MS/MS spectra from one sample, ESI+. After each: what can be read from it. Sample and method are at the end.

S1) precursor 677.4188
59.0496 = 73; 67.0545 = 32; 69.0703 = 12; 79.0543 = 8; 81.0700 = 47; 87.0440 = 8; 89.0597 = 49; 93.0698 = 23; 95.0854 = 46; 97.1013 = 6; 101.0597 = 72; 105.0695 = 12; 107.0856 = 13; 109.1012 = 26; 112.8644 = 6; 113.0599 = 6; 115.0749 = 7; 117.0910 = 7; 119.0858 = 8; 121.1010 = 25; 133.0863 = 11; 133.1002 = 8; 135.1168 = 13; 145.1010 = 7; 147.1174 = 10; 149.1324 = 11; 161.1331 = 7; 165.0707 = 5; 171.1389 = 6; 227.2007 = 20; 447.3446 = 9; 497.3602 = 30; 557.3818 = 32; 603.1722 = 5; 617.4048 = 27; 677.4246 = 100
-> Small ions: 171.1389 C10H19O2+, 161.1331 C12H17+, 149.1324 C11H17+, 147.1174 C11H15+, 145.1010 C11H13+, 135.1168 C10H15+, 119.0858 C9H11+, 113.0599 C6H9O2+, 109.1012 C8H13+, 107.0856 C8H11+, 105.0695 C8H9+, 97.1013 C7H13+, 95.0854 C7H11+, 93.0698 C7H9+, 89.0597 C4H9O2+, 87.0440 C4H7O2+, 81.0700 C6H9+, 79.0543 C6H7+, 69.0703 C5H9+, 67.0545 C5H7+, 59.0496 C3H7O+. Possible markers: 89.0597 (polyethylene glycol unit). Candidate ion formulas, none certain: C38H62O8P+ 0.17. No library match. Retention 8.7 min.

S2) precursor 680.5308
55.0547 = 2; 57.0340 = 3; 57.0704 = 3; 59.0496 = 22 <C3H7O+>; 69.0700 = 8 <C5H9+>; 71.0857 = 2; 73.0286 = 3; 73.0650 = 2; 81.0312 = 6; 81.0699 = 6 <C6H9+>; 83.0855 = 7 <C6H11+>; 87.0440 = 10 <C4H7O2+>; 89.0597 = 33; 93.0699 = 2; 95.0854 = 9 <C7H11+>; 97.1010 = 7 <C7H13+>; 99.0440 = 8 <C5H7O2+>; 101.0597 = 35 <C5H9O2+>; 109.1009 = 7 <C8H13+>; 117.0910 = 3; 121.1008 = 3; 133.0858 = 19; 135.1170 = 2; 171.1383 = 3; 177.1129 = 5; 227.2000 = 6 <C14H27O2+>; 309.2779 = 2; 337.3099 = 100 <C22H41O2+>; 338.3142 = 12; 447.3478 = 2
-> Likely formula C36H70O10 ([M+NH4]+, ion C36H74NO10+). Retention 8.7 min.
Structure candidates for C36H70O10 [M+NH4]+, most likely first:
- CCCCCCCCC=CCCCCCCCCCC(=O)OCCOCCOCCOCCOCCOCCOCCOCCO (in silico) 0.15
- CC(=CC(=O)OCCOCCOCCOCCOCCOCCOCCOCCO)CCCC(C)CCCC(C)CCCC(C)C (in silico) 0.03
- other 0.82

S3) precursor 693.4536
55.0548 = 12 <C4H7+>; 57.0340 = 4 <C3H5O+>; 57.0704 = 5 <C4H9+>; 59.0496 = 42 <C3H7O+>; 67.0546 = 28 <C5H7+>; 69.0703 = 11 <C5H9+>; 71.0859 = 4 <C5H11+>; 79.0544 = 6 <C6H7+>; 81.0314 = 4 <C3H6NaO+>; 81.0700 = 51 <C6H9+>; 83.0857 = 12 <C6H11+>; 87.0441 = 6 <C4H7O2+>; 89.0598 = 22; 93.0700 = 15 <C7H9+>; 95.0854 = 53 <C7H11+>; 97.0648 = 12 <C6H9O+>; 97.1013 = 13 <C7H13+>; 107.0856 = 15 <C8H11+>; 109.1012 = 33 <C8H13+>; 115.0754 = 47 <C6H11O2+>; 117.0912 = 12 <C6H13O2+>; 121.1010 = 22; 123.1168 = 6 <C9H15+>; 133.0860 = 6; 135.1171 = 15 <C10H15+>; 149.1325 = 4 <C11H17+>; 447.3446 = 4; 453.3729 = 13 <C29H50NaO2+>; 513.3901 = 36 <C31H54NaO4+>; 514.3999 = 5; 557.9138 = 3; 573.4111 = 44 <C33H58NaO6+>; 574.4193 = 6 <C33H59NaO6+•>; 633.4359 = 35; 634.4375 = 6; 693.4568 = 100 <precursor>
-> Likely formula C37H66O10 ([M+Na]+, ion C37H66NaO10+). Retention 8.8 min.

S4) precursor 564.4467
51.0715 = 2; 57.0703 = 3; 59.0496 = 6 <C3H7O+>; 72.9293 = 3; 87.0441 = 8 <C4H7O2+>; 89.0598 = 54; 95.0855 = 3; 133.0855 = 29; 143.1066 = 42 <C8H15O2+>; 171.1380 = 98 <C10H19O2+>; 172.1414 = 4; 177.1112 = 5; 227.2010 = 100 <C14H27O2+>; 255.2317 = 40 <C16H31O2+>; 282.1866 = 4; 311.2939 = 26 <C20H39O2+>; 345.0498 = 3; 443.9195 = 3; 495.4366 = 3; 516.4591 = 4
-> [M+NH4]+ of C30H58O8; a weak lead is CCCCCCCCCCCC(=O)OCCOCCOCCOCCOCCOC(=O)CCCCCCC or something close to it. Retention 8.8 min.
Structure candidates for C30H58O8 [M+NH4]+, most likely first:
- CCCCCCCCCCCC(=O)OCCOCCOCCOCCOCCOC(=O)CCCCCCC 0.40
- CCCCCCCCCCCC(=O)OCCOCCOCCOCCOCCOC(=O)C(CC)CCCC 0.13
- CCCCCCCCCCCCCC(=O)OCCOCCOCCOCCOCCOC(=O)CCCCC (in silico) 0.04
- other 0.43

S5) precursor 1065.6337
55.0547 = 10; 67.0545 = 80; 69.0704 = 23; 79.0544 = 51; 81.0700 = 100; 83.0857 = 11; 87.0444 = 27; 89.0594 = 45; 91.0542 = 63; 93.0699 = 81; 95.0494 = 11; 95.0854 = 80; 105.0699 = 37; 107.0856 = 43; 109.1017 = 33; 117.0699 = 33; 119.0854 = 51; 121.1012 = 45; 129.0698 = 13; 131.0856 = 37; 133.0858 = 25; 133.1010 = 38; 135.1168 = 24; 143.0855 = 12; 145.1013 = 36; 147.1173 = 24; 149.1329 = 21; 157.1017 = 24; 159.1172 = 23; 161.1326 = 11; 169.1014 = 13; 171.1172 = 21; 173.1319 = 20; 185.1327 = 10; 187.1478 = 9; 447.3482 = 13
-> Small ions: 173.1319 C13H17+, 171.1172 C13H15+, 169.1014 C13H13+, 161.1326 C12H17+, 159.1172 C12H15+, 157.1017 C12H13+, 149.1329 C11H17+, 147.1173 C11H15+, 145.1013 C11H13+, 143.0855 C11H11+, 135.1168 C10H15+, 131.0856 C10H11+, 129.0698 C10H9+, 119.0854 C9H11+, 117.0699 C9H9+, 109.1017 C8H13+, 107.0856 C8H11+, 105.0699 C8H9+, 95.0854 C7H11+, 95.0494 C6H7O+, 93.0699 C7H9+, 91.0542 C7H7+, 89.0594 C4H9O2+, 87.0444 C4H7O2+, 83.0857 C6H11+, 81.0700 C6H9+, 79.0544 C6H7+, 69.0704 C5H9+, 67.0545 C5H7+, 55.0547 C4H7+. Possible markers: 91.0542 (benzyl or tropylium), 89.0594 (polyethylene glycol unit). No confident formula. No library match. Retention 8.8 min.

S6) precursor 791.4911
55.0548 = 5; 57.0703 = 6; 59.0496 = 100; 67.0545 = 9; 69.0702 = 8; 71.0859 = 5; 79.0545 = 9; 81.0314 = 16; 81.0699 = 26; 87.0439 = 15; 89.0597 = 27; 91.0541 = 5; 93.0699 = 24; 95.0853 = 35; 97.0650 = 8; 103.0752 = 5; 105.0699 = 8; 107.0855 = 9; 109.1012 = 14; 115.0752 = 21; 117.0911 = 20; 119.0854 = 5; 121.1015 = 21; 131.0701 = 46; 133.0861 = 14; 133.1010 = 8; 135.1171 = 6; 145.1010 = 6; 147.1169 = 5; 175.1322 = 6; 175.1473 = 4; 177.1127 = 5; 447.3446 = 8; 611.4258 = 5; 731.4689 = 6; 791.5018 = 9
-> Small ions: 145.1010 C11H13+, 135.1171 C10H15+, 119.0854 C9H11+, 109.1012 C8H13+, 107.0855 C8H11+, 105.0699 C8H9+, 97.0650 C6H9O+, 95.0853 C7H11+, 93.0699 C7H9+, 89.0597 C4H9O2+, 87.0439 C4H7O2+, 81.0699 C6H9+, 79.0545 C6H7+, 71.0859 C5H11+, 69.0702 C5H9+, 67.0545 C5H7+, 59.0496 C3H7O+, 57.0703 C4H9+, 55.0548 C4H7+. Possible markers: 89.0597 (polyethylene glycol unit). No confident formula. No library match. Retention 8.8 min.

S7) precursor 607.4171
57.0702 = 3 <C4H9+>; 59.0497 = 12 <C3H7O+>; 69.0704 = 2 <C5H9+>; 71.0863 = 2 <C5H11+>; 73.0285 = 4 <C3H5O2+>; 81.0700 = 4 <C6H9+>; 83.0104 = 2 <C2H4NaO2+>; 83.0857 = 3 <C6H11+>; 85.8897 = 2; 87.0445 = 4 <C4H7O2+>; 89.0599 = 12; 95.0857 = 4 <C7H11+>; 97.1015 = 3 <C7H13+>; 109.1012 = 7 <C8H13+>; 133.0858 = 4; 165.0914 = 11 <C10H13O2+>; 275.2532 = 2; 283.2627 = 3 <C18H35O2+>; 311.2930 = 36 <C20H39O2+>; 329.7000 = 3; 337.3102 = 3 <C22H41O2+>; 427.3548 = 10 <C27H48NaO2+>; 428.7349 = 2; 487.3749 = 30 <C29H52NaO4+>; 547.3951 = 44 <C31H56NaO6+ (loss of C2H4O2)>; 548.4026 = 3; 607.4188 = 100 <precursor>
-> Likely formula C33H60O8 ([M+Na]+, ion C33H60NaO8+). Retention 8.9 min.

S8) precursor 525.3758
59.0496 = 4 <C3H7O+>; 184.8885 = 2; 227.1994 = 1 <C14H27O2+>; 252.8767 = 1; 453.3178 = 1 <C24H46NaO6+ (loss of C4H8O)>; 525.3756 = 100 <precursor>
-> [M+Na]+ of C28H54O7; a weak lead is CCCCCCCCCCCC(=O)OCCOCCOCCOCCOC(=O)CCCCCCC or something close to it. Another ion of the same compound would help confirm this. Retention 8.9 min.

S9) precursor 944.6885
57.0703 = 7 <C4H9+>; 67.0546 = 3; 71.0858 = 2; 73.0287 = 2; 81.0700 = 5 <C6H9+>; 87.0442 = 3; 89.0597 = 8 <C4H9O2+>; 91.0540 = 2; 93.0699 = 3; 95.0854 = 5 <C7H11+>; 109.1011 = 2; 119.0857 = 3; 133.0857 = 3; 145.1013 = 2; 171.1380 = 100 <C10H19O2+>; 172.1418 = 4; 199.1691 = 27 <C12H23O2+>; 227.2007 = 24 <C14H27O2+>; 255.2317 = 90 <C16H31O2+>; 256.2352 = 4
-> Likely formula C48H94O16 ([M+NH4]+, ion C48H98NO16+). Retention 8.9 min.
Structure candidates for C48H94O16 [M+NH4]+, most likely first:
- CCCCCCCCCCCCCC(=O)OCCOCCOCCOCCOCCOCCOCCOCCOCCOCCOCCOCCOCCOC(=O)CCCCCCC (in silico) 0.11
- CCCCCCCCCCCC(=O)OCCOCCOCCOCCOCCOCCOCCOCCOCCOCCOCCOCCOCCOC(=O)CCCCCCCCC (in silico) 0.10
- other 0.79

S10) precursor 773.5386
57.0340 = 3; 57.0704 = 23 <C4H9+>; 59.0496 = 48 <C3H7O+>; 67.0545 = 8 <C5H7+>; 69.0701 = 9 <C5H9+>; 71.0858 = 24 <C5H11+>; 73.0650 = 9 <C4H9O+>; 79.0545 = 5 <C6H7+>; 81.0699 = 12 <C6H9+>; 83.0857 = 5 <C6H11+>; 85.1012 = 15 <C6H13+>; 87.0442 = 11 <C4H7O2+>; 89.0598 = 100 <C4H9O2+>; 90.0632 = 6; 91.0543 = 4 <C7H7+>; 93.0698 = 7 <C7H9+>; 95.0856 = 14 <C7H11+>; 97.1013 = 8 <C7H13+>; 107.0856 = 5 <C8H11+>; 109.1010 = 5 <C8H13+>; 111.1167 = 5 <C8H15+>; 115.0753 = 5 <C6H11O2+>; 117.0910 = 21 <C6H13O2+>; 121.1012 = 8; 123.1167 = 3; 131.0703 = 4 <C6H11O3+>; 133.0860 = 43; 135.1166 = 5 <C10H15+>; 145.1008 = 3; 149.1325 = 5 <C11H17+>; 175.1330 = 6 <C9H19O3+>; 177.1120 = 12 <C8H17O4+>; 397.3827 = 8; 447.3463 = 6 <C26H48NaO4+>; 463.2542 = 3; 773.5403 = 31 <precursor>
-> Likely formula C40H78O12 ([M+Na]+, ion C40H78NaO12+). Another ion of the same compound would help confirm this. Retention 8.9 min.

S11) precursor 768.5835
55.0547 = 3; 57.0703 = 3; 69.0702 = 3; 83.0856 = 3; 89.0597 = 11 <C4H9O2+>; 97.1011 = 3; 121.1013 = 2; 127.0754 = 11 <C7H11O2+>; 133.0859 = 7; 293.2833 = 8 <C20H37O+>; 337.3098 = 100 <C22H41O2+>; 338.3131 = 8
-> [M+NH4]+ of C40H78O12; a weak lead is CCCCCCCCCCCC(=O)OCCOCCOCCOCCOCCOCCOCCOCCOCCOC(=O)CCCCCCCCC or something close to it. Class: Glycerolipids. A better scan would help confirm this. Retention 8.9 min.
Structure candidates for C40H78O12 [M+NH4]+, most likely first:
- CCCCCCCCCCCC(=O)OCCOCCOCCOCCOCCOCCOCCOCCOCCOC(=O)CCCCCCCCC 0.36
- CCCCCCCCCCCCCC(=O)OCCOCCOCCOCCOCCOCCOCCOCCOCCOC(=O)CCCCCCC (in silico) 0.07
- other 0.57

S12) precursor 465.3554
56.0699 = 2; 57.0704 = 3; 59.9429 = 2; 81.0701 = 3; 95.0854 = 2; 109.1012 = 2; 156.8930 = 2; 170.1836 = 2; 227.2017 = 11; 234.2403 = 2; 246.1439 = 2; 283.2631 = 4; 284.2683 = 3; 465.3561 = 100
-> Small ions: 109.1012 C8H13+, 95.0854 C7H11+, 81.0701 C6H9+, 57.0704 C4H9+. No confident formula. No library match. Retention 8.9 min.

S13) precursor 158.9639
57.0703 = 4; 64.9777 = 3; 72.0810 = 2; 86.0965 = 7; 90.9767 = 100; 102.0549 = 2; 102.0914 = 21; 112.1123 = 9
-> No confident formula. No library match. Retention 8.9 min.

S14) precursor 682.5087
57.0704 = 4 <C4H9+>; 59.0496 = 9 <C3H7O+>; 73.0287 = 6 <C3H5O2+>; 81.0700 = 4 <C6H9+>; 89.0596 = 8 <C4H9O2+>; 95.0855 = 4; 117.0545 = 22 <C5H9O3+>; 133.0858 = 2; 311.2937 = 100 <C20H39O2+>; 312.2971 = 12; 337.3097 = 8 <C22H41O2+>; 338.3138 = 13
-> [M+NH4]+ of C35H68O11; a weak lead is CCCCCCCCCCCCCCCCCC(=O)OCCOCCOCCOCCOCCOCCOCCOCCC(=O)O or something close to it. Retention 8.9 min.
Structure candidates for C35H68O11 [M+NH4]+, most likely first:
- CCCCCCCCCCCCCCCCCC(=O)OCCOCCOCCOCCOCCOCCOCCOCCC(=O)O 0.39
- CCCCCCCCCCCCCCCCCC(=O)OCCOCCOCCOCCOCCOCCOCCOCC(=O)OC 0.28
- other 0.33

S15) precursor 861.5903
57.0704 = 3 <C4H9+>; 59.0496 = 3 <C3H7O+>; 67.0546 = 14 <C5H7+>; 69.0704 = 6 <C5H9+>; 71.0858 = 3 <C5H11+>; 79.0546 = 6 <C6H7+>; 81.0698 = 15 <C6H9+>; 89.0598 = 11 <C4H9O2+>; 91.0543 = 6 <C7H7+>; 93.0700 = 9 <C7H9+>; 95.0854 = 14 <C7H11+>; 97.1014 = 3 <C7H13+>; 105.0699 = 3 <C8H9+>; 107.0855 = 4 <C8H11+>; 109.1014 = 10 <C8H13+>; 117.0700 = 3 <C9H9+>; 119.0855 = 7 <C9H11+>; 121.1012 = 15; 123.1167 = 7 <C9H15+>; 131.0859 = 7 <C10H11+>; 133.0858 = 3; 133.1013 = 7; 135.1172 = 8 <C10H15+>; 145.1015 = 4 <C11H13+>; 147.1168 = 7 <C11H15+>; 149.1333 = 3 <C11H17+>; 175.1484 = 3 <C13H19+>; 199.1489 = 3 <C15H19+>; 199.1698 = 8 <C12H23O2+>; 200.1721 = 6; 227.2010 = 7 <C14H27O2+>; 228.2050 = 6; 423.3998 = 13 <C31H51+>; 424.4024 = 7; 483.4211 = 3; 861.5913 = 100 <precursor>
-> Ion formula probably C44H86NaO14+. A better scan would help confirm this. Retention 8.9 min.
Structure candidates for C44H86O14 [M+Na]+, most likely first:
- CCCCCCCCCCCC(=O)OCCOCCOCCOCCOCCOCCOCCOCCOCCOCCOCCOC(=O)CCCCCCCCC 0.21
- other 0.79

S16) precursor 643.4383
57.0339 = 4 <C3H5O+>; 57.0703 = 6 <C4H9+>; 59.0496 = 24 <C3H7O+>; 63.9252 = 3; 64.0912 = 3; 71.0859 = 5 <C5H11+>; 89.0599 = 8 <C4H9O2+>; 97.1012 = 4 <C7H13+>; 107.8610 = 3; 107.9692 = 4; 117.0908 = 5 <C6H13O2+>; 119.0861 = 4 <C9H11+>; 133.0857 = 5; 383.3792 = 5; 643.4406 = 100 <precursor>
-> Likely formula C33H64O10 ([M+Na]+, ion C33H64NaO10+). Another ion of the same compound would help confirm this. Retention 8.9 min.

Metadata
Species: Homo sapiens
Instrument: Q Exactive
Study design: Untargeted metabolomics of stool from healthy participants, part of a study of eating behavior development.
Extract: ethanol-water (9:1)
Method: C18 RP-UHPLC, Q Exactive, positive mode
Material: stool
Clinical group: healthy
Project: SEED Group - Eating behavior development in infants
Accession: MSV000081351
